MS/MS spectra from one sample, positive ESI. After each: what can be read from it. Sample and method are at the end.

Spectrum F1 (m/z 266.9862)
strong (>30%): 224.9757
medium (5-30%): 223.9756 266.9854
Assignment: Reads as inorganic or metal-containing ion. Estimated probability 0.80. RT 4141 s.

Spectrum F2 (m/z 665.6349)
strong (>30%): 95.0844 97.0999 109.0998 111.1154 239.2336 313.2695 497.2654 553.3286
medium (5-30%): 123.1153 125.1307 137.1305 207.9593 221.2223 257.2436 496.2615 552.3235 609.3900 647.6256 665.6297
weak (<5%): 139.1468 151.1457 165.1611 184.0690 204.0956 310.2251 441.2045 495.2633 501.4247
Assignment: Reads as inorganic or metal-containing ion. A better scan would help confirm this. Estimated probability 0.78. RT 4082 s.

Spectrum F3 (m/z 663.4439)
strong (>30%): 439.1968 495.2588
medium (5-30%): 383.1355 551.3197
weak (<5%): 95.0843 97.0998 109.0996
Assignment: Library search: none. Formula candidates: C38H63O9+ (score 0.10, explains 78%). RT 4353 s.

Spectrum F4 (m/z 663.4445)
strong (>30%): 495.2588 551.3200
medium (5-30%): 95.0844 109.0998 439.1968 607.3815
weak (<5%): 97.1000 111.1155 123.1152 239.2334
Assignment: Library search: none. Formula candidates: C36H64NaO9+ (score 0.24, explains 64%); C38H63O9+ (score 0.12, explains 64%). Precursor loses C4H8 to 607.3815. RT 4417 s.

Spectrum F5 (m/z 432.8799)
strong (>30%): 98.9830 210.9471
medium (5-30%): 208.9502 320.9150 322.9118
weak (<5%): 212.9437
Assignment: Reads as inorganic or metal-containing ion. Estimated probability 0.80. RT 4508 s.

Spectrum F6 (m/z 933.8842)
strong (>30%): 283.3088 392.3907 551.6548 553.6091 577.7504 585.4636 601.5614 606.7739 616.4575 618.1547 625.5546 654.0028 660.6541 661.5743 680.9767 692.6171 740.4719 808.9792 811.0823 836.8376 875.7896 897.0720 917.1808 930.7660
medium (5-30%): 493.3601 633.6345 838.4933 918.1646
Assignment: Tentative composition C60H117O6+. RT 4407 s.

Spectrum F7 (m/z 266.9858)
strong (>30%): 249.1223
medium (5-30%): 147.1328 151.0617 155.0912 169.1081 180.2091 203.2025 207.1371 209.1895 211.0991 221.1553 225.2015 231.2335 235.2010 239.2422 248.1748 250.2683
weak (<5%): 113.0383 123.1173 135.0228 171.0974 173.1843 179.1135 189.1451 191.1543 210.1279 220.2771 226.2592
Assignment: Reads as inorganic or metal-containing ion. A better scan would help confirm this. Estimated probability 0.78. RT 4079 s.

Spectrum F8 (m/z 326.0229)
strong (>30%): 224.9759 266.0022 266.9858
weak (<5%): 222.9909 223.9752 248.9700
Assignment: Reads as inorganic or metal-containing ion. Estimated probability 0.80. RT 4484 s.

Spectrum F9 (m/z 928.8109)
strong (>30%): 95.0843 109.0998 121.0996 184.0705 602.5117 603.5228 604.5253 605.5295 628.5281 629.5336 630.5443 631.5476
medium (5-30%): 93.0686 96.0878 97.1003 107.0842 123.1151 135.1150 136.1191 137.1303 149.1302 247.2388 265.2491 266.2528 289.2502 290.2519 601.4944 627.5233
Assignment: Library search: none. No formula scored well. Low-mass fragments fit 97.1003 C7H13+. RT 4240 s.

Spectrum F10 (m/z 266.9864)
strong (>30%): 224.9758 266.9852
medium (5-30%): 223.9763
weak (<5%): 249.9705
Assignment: Reads as inorganic or metal-containing ion. Estimated probability 0.80. RT 4455 s.

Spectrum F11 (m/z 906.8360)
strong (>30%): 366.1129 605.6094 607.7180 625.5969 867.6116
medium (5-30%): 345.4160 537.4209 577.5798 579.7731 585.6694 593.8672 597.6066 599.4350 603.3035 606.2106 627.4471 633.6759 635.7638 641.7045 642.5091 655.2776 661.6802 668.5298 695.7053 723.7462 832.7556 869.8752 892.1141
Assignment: Tentative composition C57H110NO6+. The selected precursor is its M+2 isotope peak. RT 4364 s.

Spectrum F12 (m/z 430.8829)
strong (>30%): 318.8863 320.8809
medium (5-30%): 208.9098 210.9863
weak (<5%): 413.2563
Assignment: Reads as inorganic or metal-containing ion. A better scan would help confirm this. Estimated probability 0.78. RT 4490 s.

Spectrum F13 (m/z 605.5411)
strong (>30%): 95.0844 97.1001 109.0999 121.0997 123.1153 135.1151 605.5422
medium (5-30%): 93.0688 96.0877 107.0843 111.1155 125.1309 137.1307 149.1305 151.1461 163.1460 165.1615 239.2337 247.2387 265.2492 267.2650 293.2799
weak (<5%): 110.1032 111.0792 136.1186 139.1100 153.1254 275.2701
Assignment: Tentative composition C39H71O4+. The selected precursor is its M+2 isotope peak. RT 4307 s.

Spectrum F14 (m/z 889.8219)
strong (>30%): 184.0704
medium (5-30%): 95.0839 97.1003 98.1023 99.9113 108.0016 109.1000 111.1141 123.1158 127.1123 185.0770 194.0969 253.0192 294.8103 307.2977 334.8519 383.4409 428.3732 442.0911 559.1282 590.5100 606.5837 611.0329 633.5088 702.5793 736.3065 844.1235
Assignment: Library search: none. No formula scored well. Low-mass fragments fit 127.1123 C8H15O+, 97.1003 C7H13+. RT 4321 s.

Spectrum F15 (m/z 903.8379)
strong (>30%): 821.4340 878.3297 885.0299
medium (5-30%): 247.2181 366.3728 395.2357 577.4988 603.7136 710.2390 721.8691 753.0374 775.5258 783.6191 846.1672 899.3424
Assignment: Tentative composition C58H111O6+. A better scan would help confirm this. RT 4349 s.

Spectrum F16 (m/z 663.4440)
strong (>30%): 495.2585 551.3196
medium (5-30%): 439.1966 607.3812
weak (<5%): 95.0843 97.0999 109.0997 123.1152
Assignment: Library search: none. Formula candidates: C38H63O9+ (score 0.12, explains 76%). Precursor loses C4H8 to 607.3812. RT 4077 s.

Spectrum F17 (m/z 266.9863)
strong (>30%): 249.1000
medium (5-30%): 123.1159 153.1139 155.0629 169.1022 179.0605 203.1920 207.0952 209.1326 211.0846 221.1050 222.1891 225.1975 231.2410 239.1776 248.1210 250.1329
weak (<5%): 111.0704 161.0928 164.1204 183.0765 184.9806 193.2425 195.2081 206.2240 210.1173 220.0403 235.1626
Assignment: Reads as inorganic or metal-containing ion. A better scan would help confirm this. Estimated probability 0.78. RT 4520 s.

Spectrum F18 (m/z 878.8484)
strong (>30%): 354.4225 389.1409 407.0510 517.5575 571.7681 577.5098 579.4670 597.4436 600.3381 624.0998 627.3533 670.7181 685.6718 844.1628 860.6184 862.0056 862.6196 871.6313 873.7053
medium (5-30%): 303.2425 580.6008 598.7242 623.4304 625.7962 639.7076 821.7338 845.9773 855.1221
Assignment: Tentative composition C56H112NO5+. A better scan would help confirm this. RT 4384 s.

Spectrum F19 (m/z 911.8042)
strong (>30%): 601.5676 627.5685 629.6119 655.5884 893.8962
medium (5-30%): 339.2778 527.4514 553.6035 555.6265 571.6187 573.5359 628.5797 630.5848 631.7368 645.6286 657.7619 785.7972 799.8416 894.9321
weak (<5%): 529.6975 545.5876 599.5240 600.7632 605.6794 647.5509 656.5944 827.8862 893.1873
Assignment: Tentative composition C59H107O6+. A better scan would help confirm this. RT 4282 s.

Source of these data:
Species: Homo sapiens
Mass spectrometer: LTQ Orbitrap Velos
Study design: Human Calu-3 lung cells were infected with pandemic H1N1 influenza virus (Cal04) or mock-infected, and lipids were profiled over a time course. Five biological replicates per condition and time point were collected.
This injection: treatment: pandemic H1N1 influenza virus (Cal04); strain: Calu-3; time: 48 h; extract: MPLEx chloroform/methanol, organic phase (lipids); method: lipidomics LC-MS/MS, positive mode, C18 column, LTQ Orbitrap Velos; material: cultured lung cells, lipid extract
Title: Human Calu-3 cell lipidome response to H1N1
Keywords: omics, lipidomics, H7N9
Accession: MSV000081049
